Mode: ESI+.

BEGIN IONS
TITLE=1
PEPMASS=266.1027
166.0491 11 C8H8NO3+
220.0973 100 C12H14NO3+ loss of CH2O2
237.9123 12
249.1028 16
END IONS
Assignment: Best ion formula, uncertain: C13H16NO5+. It comes off at 3.3 min.
Structure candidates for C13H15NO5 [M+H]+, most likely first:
- 26% COc1c2c(cc3c1C(C(=O)O)N(C)CC3)OCO2
- 74% other

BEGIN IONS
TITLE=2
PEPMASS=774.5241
173.1419 5
176.1513 4
184.0732 6 C5H15NO4P+
184.1062 6
223.0653 4
225.2187 11
263.2340 9
295.1624 4
306.2783 3
337.2702 12
338.0936 4 C19H17NO3P+
339.1438 7 C17H23O7+
355.0669 9
359.0254 6
367.1400 3
378.2986 7 C23H40NO3+
394.3060 4
396.3435 4
422.3427 4
424.3428 4
444.2498 5 C22H39NO6P+
452.2649 4 C24H38NO7+
473.1547 4
491.1816 4
545.3544 4
561.4865 100 C36H65O4+
562.4892 45
563.4781 8 C32H68O5P+
563.5087 6
594.9500 4
597.3916 4 C33H58O7P+
599.4933 5
600.4893 5
632.3129 4
702.4629 4
750.7855 5
END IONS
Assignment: Best ion formula, uncertain: C41H77NO10P+. This scan alone may not settle the call. It comes off at 10.2 min.

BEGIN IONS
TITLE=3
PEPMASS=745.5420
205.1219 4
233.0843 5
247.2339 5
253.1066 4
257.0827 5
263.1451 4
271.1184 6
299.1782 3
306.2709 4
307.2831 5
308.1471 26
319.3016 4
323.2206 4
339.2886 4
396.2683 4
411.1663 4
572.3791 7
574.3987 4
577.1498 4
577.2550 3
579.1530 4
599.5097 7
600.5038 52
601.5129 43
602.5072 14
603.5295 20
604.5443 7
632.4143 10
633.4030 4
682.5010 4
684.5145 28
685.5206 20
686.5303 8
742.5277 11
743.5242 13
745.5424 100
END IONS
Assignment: Precursor loses C2H4O2 to 685.5206. It comes off at 10.4 min.

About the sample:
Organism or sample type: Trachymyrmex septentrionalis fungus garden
Mass spectrometer: maXis
Study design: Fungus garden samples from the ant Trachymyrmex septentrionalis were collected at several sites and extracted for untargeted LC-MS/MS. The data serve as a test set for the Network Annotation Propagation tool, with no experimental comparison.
Method: C18 reversed phase, ESI, maXis Q-TOF
Extract: dichloromethane/methanol
Material: fungus garden
Data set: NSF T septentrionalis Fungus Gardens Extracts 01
